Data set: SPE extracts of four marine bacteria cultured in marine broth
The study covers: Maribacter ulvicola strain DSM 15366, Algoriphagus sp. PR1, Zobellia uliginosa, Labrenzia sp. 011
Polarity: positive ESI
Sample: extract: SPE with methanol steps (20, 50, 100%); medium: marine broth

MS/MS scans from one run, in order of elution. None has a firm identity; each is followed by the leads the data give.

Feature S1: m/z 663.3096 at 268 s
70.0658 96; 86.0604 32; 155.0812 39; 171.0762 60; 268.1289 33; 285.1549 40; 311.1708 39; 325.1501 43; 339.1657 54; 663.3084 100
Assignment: Formula candidates: C35H41F2N6O5+, score 0.79; C28H47N4O14+, score 0.20. If right, neutral C35H40F2N6O5, [M+H]+. Assuming C35H41F2N6O5+: fragments: 285.1549 C12H21N4O4+, 171.0762 C7H11N2O3+, 155.0812 C7H11N2O2+, 86.0604 C4H8NO+, 70.0658 C4H8N+.

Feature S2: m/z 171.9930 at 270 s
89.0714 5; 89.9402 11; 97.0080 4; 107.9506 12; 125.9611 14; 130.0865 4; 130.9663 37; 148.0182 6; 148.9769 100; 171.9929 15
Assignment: Reads as inorganic or metal-containing ion.

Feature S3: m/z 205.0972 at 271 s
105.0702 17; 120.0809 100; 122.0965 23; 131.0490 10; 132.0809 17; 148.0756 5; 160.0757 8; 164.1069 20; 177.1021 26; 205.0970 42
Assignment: Tentatively O=C1CNC(=O)C(Cc2ccccc2)N1 or a related isomer (C11H12N2O2, [M+H]+).
Possible structures for C11H12N2O2 [M+H]+ (probability): O=C1CNC(=O)C(Cc2ccccc2)N1 (0.54) | something else (0.46)
Fragment ions: 105.0702 = C8H9+ | 120.0809 = C8H10N+ loss of C3H3NO2 | 122.0965 = C8H12N+ loss of C3HNO2 | 131.0490 = C9H7O+ loss of C2H6N2O | 132.0809 = C9H10N+ loss of C2H3NO2 | 148.0756 = C9H10NO+ loss of C2H3NO | 160.0757 = C10H10NO+ loss of CH3NO | 177.1021 = C10H13N2O+ loss of CO | 205.0970 = C11H13N2O2+ precursor

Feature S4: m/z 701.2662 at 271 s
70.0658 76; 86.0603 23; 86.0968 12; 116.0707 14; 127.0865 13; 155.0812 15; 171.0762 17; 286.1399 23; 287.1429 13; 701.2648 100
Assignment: Fragments with one fitting formula: 171.0762 C7H11N2O3+, 116.0707 C5H10NO2+, 86.0968 C5H12N+, 86.0603 C4H8NO+, 70.0658 C4H8N+. Possible markers: 86.0968 (leucine or isoleucine immonium), 70.0658 (proline immonium).

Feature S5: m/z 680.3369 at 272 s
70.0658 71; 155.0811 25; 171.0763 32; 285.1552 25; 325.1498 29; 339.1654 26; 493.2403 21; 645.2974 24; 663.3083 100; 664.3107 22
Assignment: Mass differences fit NH3 to 663.3083, H2O + NH3 to 645.2974. Fragments with one fitting formula: 171.0763 C7H11N2O3+, 70.0658 C4H8N+. Possible markers: 70.0658 (proline immonium). Formula candidates: C37H50N3O7S+, score 0.22.

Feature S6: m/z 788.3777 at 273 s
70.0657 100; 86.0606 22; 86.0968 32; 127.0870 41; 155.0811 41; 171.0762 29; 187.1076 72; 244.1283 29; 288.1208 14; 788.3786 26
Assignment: Fragments with one fitting formula: 171.0762 C7H11N2O3+, 127.0870 C6H11N2O+, 86.0968 C5H12N+, 86.0606 C4H8NO+, 70.0657 C4H8N+. Possible markers: 86.0968 (leucine or isoleucine immonium), 70.0657 (proline immonium).

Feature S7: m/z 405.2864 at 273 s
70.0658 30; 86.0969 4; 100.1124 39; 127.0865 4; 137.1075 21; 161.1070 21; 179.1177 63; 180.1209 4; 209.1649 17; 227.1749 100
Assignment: Formula candidates: C22H37N4O3+, score 0.67. If right, neutral C22H36N4O3, [M+H]+. Assuming C22H37N4O3+: fragment formulas: 227.1749 C12H23N2O2+, 209.1649 C12H21N2O+, 179.1177 C10H15N2O+, 161.1070 C10H13N2+, 137.1075 C8H13N2+, 127.0865 C6H11N2O+, 100.1124 C6H14N+, 70.0658 C4H8N+.

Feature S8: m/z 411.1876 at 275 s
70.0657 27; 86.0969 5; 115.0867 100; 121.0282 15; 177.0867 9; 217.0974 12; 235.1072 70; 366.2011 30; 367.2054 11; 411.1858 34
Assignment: Best ion formula, uncertain: C18H27N4O7+.
Fragment ions: 70.0657 = C4H8N+ | 86.0969 = C5H12N+ | 115.0867 = C5H11N2O+ | 121.0282 = C7H5O2+ | 177.0867 = C6H13N2O4+ | 217.0974 = C12H13N2O2+ | 235.1072 = C12H15N2O3+ | 411.1858 = C18H27N4O7+ precursor

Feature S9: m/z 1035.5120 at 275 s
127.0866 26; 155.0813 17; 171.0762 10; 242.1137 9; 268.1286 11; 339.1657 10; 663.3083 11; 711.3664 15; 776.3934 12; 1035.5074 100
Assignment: Fragments with one fitting formula: 171.0762 C7H11N2O3+.

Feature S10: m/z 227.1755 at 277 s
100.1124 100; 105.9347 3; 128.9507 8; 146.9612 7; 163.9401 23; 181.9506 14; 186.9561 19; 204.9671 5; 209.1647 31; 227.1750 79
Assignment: [M+H]+ of C12H22N2O2; best candidate, uncertain: 1,8-diazacyclotetradecane-2,7-dione, O=C1CCCCC(=O)NCCCCCCN1. This scan alone may not settle the call.
Possible structures for C12H22N2O2 [M+H]+ (probability): 1,8-diazacyclotetradecane-2,7-dione, O=C1CCCCC(=O)NCCCCCCN1 (0.59) | something else (0.41)
Fragment ions: 100.1124 = C6H14N+ | 209.1647 = C12H21N2O+ loss of H2O | 227.1750 = C12H23N2O2+ precursor

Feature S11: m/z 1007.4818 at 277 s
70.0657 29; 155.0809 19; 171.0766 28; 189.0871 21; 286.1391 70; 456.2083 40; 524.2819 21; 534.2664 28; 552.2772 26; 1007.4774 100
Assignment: Fragments with one fitting formula: 70.0657 C4H8N+. Possible markers: 70.0657 (proline immonium).

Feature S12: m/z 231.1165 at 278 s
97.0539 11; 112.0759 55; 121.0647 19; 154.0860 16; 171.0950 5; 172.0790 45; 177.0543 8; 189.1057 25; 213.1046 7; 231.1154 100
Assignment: Best ion formula, uncertain: C10H19N2O2S+.
Fragment ions: 112.0759 = C6H10NO+ | 121.0647 = C8H9O+ | 154.0860 = C8H12NO2+ loss of C2H7NS | 171.0950 = C8H15N2S+ loss of C2H4O2 | 172.0790 = C8H14NOS+ loss of C2H5NO | 189.1057 = C8H17N2OS+ loss of C2H2O | 213.1046 = C10H17N2OS+ loss of H2O | 231.1154 = C10H19N2O2S+ precursor

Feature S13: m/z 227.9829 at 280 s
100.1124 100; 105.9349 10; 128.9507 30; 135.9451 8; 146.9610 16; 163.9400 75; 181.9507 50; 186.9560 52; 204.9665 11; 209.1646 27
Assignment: Reads as inorganic or metal-containing ion.

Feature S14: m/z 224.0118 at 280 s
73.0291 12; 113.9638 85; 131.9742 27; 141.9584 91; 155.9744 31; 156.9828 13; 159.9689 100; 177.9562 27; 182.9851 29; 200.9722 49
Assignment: Reads as inorganic or metal-containing ion.

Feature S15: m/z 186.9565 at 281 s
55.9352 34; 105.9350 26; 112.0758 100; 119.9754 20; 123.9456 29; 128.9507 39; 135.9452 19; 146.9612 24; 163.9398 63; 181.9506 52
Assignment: Reads as inorganic or metal-containing ion.

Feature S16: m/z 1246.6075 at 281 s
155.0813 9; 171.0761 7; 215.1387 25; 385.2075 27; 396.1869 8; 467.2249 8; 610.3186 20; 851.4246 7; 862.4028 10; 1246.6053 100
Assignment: Fragments with one fitting formula: 171.0761 C7H11N2O3+.

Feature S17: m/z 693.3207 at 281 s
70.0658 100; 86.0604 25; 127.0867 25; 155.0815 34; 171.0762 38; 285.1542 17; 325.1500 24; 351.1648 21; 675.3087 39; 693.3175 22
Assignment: Mass differences fit H2O to 675.3087. Fragments with one fitting formula: 171.0762 C7H11N2O3+, 127.0867 C6H11N2O+, 86.0604 C4H8NO+, 70.0658 C4H8N+. Possible markers: 70.0658 (proline immonium).

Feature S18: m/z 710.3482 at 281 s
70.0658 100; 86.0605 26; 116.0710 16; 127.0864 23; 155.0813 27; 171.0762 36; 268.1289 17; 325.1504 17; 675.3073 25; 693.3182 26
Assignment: Fragments with one fitting formula: 171.0762 C7H11N2O3+, 116.0710 C5H10NO2+, 86.0605 C4H8NO+, 70.0658 C4H8N+. Possible markers: 70.0658 (proline immonium). Formula candidates: C38H52N3O8S+, score 0.20.

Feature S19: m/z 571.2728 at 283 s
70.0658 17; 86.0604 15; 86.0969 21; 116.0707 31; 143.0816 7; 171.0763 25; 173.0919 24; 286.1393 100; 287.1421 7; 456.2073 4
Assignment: Possibly a dimer of the ion at 286.1393. Fragments with one fitting formula: 173.0919 C7H13N2O3+, 171.0763 C7H11N2O3+, 143.0816 C6H11N2O2+, 116.0707 C5H10NO2+, 86.0969 C5H12N+, 86.0604 C4H8NO+, 70.0658 C4H8N+. Possible markers: 86.0969 (leucine or isoleucine immonium), 70.0658 (proline immonium).

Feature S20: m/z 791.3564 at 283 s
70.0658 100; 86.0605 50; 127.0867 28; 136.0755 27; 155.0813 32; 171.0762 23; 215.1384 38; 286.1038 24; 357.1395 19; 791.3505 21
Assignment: Fragments with one fitting formula: 171.0762 C7H11N2O3+, 127.0867 C6H11N2O+, 86.0605 C4H8NO+, 70.0658 C4H8N+. Possible markers: 70.0658 (proline immonium).

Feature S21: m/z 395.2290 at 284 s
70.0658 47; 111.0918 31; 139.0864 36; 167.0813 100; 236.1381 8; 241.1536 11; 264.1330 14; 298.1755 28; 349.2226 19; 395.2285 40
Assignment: Ion C19H31N4O5+, likely [M+H]+ of C19H30N4O5; structure open.
Fragment ions: 70.0658 = C4H8N+ | 111.0918 = C6H11N2+ | 139.0864 = C7H11N2O+ | 167.0813 = C8H11N2O2+ | 236.1381 = C12H18N3O2+ | 241.1536 = C12H21N2O3+ | 264.1330 = C13H18N3O3+ | 298.1755 = C14H24N3O4+ loss of C5H7NO | 349.2226 = C18H29N4O3+ loss of CH2O2 | 395.2285 = C19H31N4O5+ precursor

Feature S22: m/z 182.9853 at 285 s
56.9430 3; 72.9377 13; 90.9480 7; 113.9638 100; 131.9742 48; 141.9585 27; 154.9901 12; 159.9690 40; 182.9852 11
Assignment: Reads as inorganic or metal-containing ion.

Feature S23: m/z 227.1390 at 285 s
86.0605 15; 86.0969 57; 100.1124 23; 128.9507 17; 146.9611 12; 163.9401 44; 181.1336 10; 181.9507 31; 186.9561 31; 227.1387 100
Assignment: Ion C11H19N2O3+, likely [M+H]+ of C11H18N2O3; structure open.

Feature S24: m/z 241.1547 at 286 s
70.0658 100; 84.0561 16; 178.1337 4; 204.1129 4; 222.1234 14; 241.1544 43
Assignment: Ion C12H21N2O3+, likely [M+H]+ of C12H20N2O3; structure open.
Fragment ions: 70.0658 = C4H8N+ | 241.1544 = C12H21N2O3+ precursor

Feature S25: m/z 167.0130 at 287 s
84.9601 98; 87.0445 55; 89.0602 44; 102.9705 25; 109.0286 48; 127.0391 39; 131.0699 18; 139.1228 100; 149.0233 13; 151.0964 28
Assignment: Fragments with one fitting formula: 87.0445 C4H7O2+.

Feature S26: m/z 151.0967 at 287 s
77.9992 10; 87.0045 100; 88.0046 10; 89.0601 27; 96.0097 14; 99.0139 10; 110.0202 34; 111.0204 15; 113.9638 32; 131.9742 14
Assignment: Best ion formula, uncertain: C6H15O4+. Much of the strong signal is not assigned to this ion.

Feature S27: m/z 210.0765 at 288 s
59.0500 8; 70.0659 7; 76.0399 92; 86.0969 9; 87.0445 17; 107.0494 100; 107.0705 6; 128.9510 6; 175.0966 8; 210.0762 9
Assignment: Likely 4-Hydroxyphenylacetylglycine, O=C(O)CNC(=O)Cc1ccc(O)cc1 (C10H11NO4, [M+H]+). Likely class: Carboxylic acids and derivatives.
Possible structures for C10H11NO4 [M+H]+ (probability): 4-Hydroxyphenylacetylglycine, O=C(O)CNC(=O)Cc1ccc(O)cc1 (0.80) | something else (0.20)
Fragment ions: 59.0500 = C3H7O+ | 70.0659 = C4H8N+ | 76.0399 = C2H6NO2+ | 87.0445 = C4H7O2+ | 107.0494 = C7H7O+ hydroxybenzyl | 210.0762 = C10H12NO4+ precursor

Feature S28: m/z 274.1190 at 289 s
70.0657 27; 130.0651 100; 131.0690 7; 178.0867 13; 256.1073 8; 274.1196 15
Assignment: Ion C14H16N3O3+, likely [M+H]+ of C14H15N3O3; structure open.
Fragment ions: 70.0657 = C4H8N+ | 130.0651 = C9H8N+ | 178.0867 = C10H12NO2+ loss of C4H4N2O | 256.1073 = C14H14N3O2+ loss of H2O | 274.1196 = C14H16N3O3+ precursor

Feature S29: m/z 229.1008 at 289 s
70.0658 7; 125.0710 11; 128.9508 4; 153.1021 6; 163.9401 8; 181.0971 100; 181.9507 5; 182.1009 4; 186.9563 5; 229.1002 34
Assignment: Tentatively cyclo(methionylpropyl), CSCCC1NC(=O)C2CCCN2C1=O or a related isomer (C10H16N2O2S, [M+H]+).
Possible structures for C10H16N2O2S [M+H]+ (probability): cyclo(methionylpropyl), CSCCC1NC(=O)C2CCCN2C1=O (0.58) | something else (0.42)
Fragment ions: 70.0658 = C4H8N+ | 125.0710 = C6H9N2O+ | 153.1021 = C8H13N2O+ loss of C2H4OS | 181.0971 = C9H13N2O2+ loss of CH4S | 229.1002 = C10H17N2O2S+ precursor

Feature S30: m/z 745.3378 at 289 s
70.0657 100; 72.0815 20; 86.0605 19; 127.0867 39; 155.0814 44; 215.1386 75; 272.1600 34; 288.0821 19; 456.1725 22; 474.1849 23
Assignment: Fragments with one fitting formula: 127.0867 C6H11N2O+, 86.0605 C4H8NO+, 72.0815 C4H10N+, 70.0657 C4H8N+. Possible markers: 70.0657 (proline immonium).

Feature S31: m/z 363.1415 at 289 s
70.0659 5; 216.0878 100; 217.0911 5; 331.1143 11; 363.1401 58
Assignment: Mass differences fit CH4O to 331.1143. Fragments with one fitting formula: 70.0659 C4H8N+. Formula candidates: C14H23N2O9+, score 0.22.

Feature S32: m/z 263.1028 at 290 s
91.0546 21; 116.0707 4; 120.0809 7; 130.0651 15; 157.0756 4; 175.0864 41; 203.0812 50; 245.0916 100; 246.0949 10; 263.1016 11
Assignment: Tentatively O=C(O)CC1NC(=O)C(Cc2ccccc2)NC1=O or a related isomer (C13H14N2O4, [M+H]+). Likely class: Carboxylic acids and derivatives.
Possible structures for C13H14N2O4 [M+H]+ (probability): O=C(O)CC1NC(=O)C(Cc2ccccc2)NC1=O (0.65) | something else (0.35)
Fragment ions: 91.0546 = C7H7+ | 120.0809 = C8H10N+ | 130.0651 = C9H8N+ | 157.0756 = C10H9N2+ | 175.0864 = C10H11N2O+ loss of C3H4O3 | 203.0812 = C11H11N2O2+ loss of C2H4O2 | 245.0916 = C13H13N2O3+ loss of H2O | 263.1016 = C13H15N2O4+ precursor

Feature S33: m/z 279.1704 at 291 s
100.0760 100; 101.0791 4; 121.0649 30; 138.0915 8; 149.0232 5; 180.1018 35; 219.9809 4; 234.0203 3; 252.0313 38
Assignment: Ion C15H23N2O3+, likely [M+H]+ of C15H22N2O3; structure open.
Possible structures for C15H22N2O3 [M+H]+ (probability): N-[(4-methoxyphenyl)methyl]-3-morpholin-4-ylpropanamide, COc1ccc(CNC(=O)CCN2CCOCC2)cc1 (0.07) | N-[2-(4-hydroxyphenyl)ethyl]-3-morpholin-4-ylpropanamide, O=C(CCN1CCOCC1)NCCc1ccc(O)cc1 (0.06) | something else (0.87)
Fragment ions: 100.0760 = C5H10NO+ | 121.0649 = C8H9O+ | 138.0915 = C8H12NO+ | 149.0232 = C8H5O3+ | 180.1018 = C10H14NO2+ loss of C5H9NO

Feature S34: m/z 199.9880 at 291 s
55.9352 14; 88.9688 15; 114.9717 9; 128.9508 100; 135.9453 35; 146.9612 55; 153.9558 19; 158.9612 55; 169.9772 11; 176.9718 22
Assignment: Reads as inorganic or metal-containing ion.
